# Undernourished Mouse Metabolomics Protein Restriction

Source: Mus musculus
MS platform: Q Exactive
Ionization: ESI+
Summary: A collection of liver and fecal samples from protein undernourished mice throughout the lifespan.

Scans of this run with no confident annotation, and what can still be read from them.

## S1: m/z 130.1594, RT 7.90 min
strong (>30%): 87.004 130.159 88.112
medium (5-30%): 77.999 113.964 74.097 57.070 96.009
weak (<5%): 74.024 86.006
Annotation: Ion formula C8H20N+; adduct and structure open. May be an in-source fragment. Some main peaks are unassigned, so the spectrum may be mixed.

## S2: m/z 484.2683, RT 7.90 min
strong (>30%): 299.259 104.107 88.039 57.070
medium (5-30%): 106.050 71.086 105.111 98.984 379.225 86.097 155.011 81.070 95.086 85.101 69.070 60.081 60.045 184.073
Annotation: Likely the lipid LPS 15:0 (C21H42NO9P, [M+H]+).
Annotated peaks: 379.225 C18H36O6P+ | 299.259 C18H35O3+ | 184.073 C5H15NO4P+ | 155.011 C3H8O5P+ | 106.050 C3H8NO3+ | 104.107 C5H14NO+ | 98.984 H4O4P+ | 95.086 C7H11+ | 88.039 C3H6NO2+ | 86.097 C5H12N+ | 85.101 C6H13+ | 81.070 C6H9+ | 71.086 C5H11+ | 69.070 C5H9+ | 60.081 C3H10N+ | 60.045 C2H6NO+ | 57.070 C4H9+

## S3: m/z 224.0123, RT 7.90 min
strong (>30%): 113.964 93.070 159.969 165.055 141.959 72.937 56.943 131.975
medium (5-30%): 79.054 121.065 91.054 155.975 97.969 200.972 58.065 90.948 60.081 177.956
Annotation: Likely inorganic or metal-containing ion.

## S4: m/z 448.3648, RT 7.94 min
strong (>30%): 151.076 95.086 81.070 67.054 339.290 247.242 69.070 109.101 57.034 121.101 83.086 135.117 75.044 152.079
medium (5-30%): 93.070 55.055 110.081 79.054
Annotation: Tentatively Diglyceryl monooleate, CCCCCCCCC=CCCCCCCCC(=O)OCC(O)COCC(O)CO or a related isomer (C24H46O6, [M+NH4]+). Likely class: Glycerolipids.
Possible structures for C24H46O6 [M+NH4]+ (probability): 28% Diglyceryl monooleate, CCCCCCCCC=CCCCCCCCC(=O)OCC(O)COCC(O)CO | 9% [2-(2,3-dihydroxypropoxy)-3-hydroxypropyl] octadec-9-enoate, CCCCCCCCC=CCCCCCCCC(=O)OCC(CO)OCC(O)CO | 6% CCCCCCCCC=CCCCCCCCC(=O)OC(CO)COCC(O)CO | 57% none of these
Annotated peaks: 339.290 C21H39O3+ | 151.076 C9H11O2+ | 135.117 C10H15+ | 121.101 C9H13+ | 109.101 C8H13+ | 95.086 C7H11+ | 93.070 C7H9+ | 83.086 C6H11+ | 81.070 C6H9+ | 79.054 C6H7+ | 75.044 C3H7O2+ | 69.070 C5H9+ | 67.054 C5H7+ | 57.034 C3H5O+ | 55.055 C4H7+

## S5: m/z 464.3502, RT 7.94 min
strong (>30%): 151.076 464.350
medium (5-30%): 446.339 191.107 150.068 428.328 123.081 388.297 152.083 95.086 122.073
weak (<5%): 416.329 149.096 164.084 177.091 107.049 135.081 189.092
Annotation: Losses from the precursor: H2O to 446.339, 2 H2O to 428.328. Ranked ion formulas (unconfirmed): C31H46NO2+, score 0.54; C26H46N3O4+, score 0.25; C24H51NO5P+, score 0.19. Assuming C31H46NO2+: peaks explained: 446.339 C31H44NO+, 428.328 C31H42N+, 416.329 C30H42N+, 388.297 C28H38N+, 191.107 C12H15O2+, 151.076 C9H11O2+, 149.096 C10H13O+, 123.081 C8H11O+, 95.086 C7H11+. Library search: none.

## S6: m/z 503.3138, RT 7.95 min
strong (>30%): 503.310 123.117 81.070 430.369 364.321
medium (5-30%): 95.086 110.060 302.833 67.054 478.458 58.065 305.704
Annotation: Best ion formula, uncertain: C28H48KO5+. Another ion of the same compound would help confirm this.
Annotated peaks: 503.310 C28H48KO5+ precursor | 123.117 C9H15+ | 95.086 C7H11+ | 81.070 C6H9+ | 67.054 C5H7+

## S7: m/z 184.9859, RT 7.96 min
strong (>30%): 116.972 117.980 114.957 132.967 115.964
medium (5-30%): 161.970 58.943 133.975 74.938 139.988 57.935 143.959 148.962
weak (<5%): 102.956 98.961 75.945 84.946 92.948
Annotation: Likely inorganic or metal-containing ion.

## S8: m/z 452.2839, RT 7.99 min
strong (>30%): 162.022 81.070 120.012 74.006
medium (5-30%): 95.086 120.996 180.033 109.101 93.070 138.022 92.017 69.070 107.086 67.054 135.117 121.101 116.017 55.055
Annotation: [M+H]+ of C25H41NO4S; best candidate, uncertain: CC(=O)NC(CS(=O)CC=C(C)CCC=C(C)CCC=C(C)CCC=C(C)C)C(=O)O.
Possible structures for C25H41NO4S [M+H]+ (probability): 52% CC(=O)NC(CS(=O)CC=C(C)CCC=C(C)CCC=C(C)CCC=C(C)C)C(=O)O | 48% none of these
Annotated peaks: 180.033 C5H10NO4S+ | 162.022 C5H8NO3S+ | 138.022 C3H8NO3S+ | 135.117 C10H15+ | 121.101 C9H13+ | 120.996 C3H5O3S+ | 120.012 C3H6NO2S+ | 116.017 C4H6NOS+ | 109.101 C8H13+ | 107.086 C8H11+ | 95.086 C7H11+ | 93.070 C7H9+ | 92.017 C2H6NOS+ | 81.070 C6H9+ | 74.006 C2H4NS+ | 69.070 C5H9+ | 67.054 C5H7+ | 55.055 C4H7+
